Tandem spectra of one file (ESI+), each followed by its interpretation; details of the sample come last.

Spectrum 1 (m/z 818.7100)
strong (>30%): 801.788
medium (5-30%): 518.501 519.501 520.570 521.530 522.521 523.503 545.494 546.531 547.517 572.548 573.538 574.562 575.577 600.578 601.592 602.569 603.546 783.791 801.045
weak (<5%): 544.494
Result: Ion formula probably C51H94NO6+. What was isolated is the M+2 isotope of that ion. Retention time: 1580 s.

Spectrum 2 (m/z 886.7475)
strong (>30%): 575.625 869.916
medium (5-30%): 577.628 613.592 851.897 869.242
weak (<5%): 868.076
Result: Ion formula probably C55H100NO7+. This scan alone may not settle the call. Retention time: 1585 s.

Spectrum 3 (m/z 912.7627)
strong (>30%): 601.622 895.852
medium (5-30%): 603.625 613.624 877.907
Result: Ion formula probably C57H102NO7+. This scan alone may not settle the call. Retention time: 1586 s.

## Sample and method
Mass spectrometer: LTQ Velos ETD
Run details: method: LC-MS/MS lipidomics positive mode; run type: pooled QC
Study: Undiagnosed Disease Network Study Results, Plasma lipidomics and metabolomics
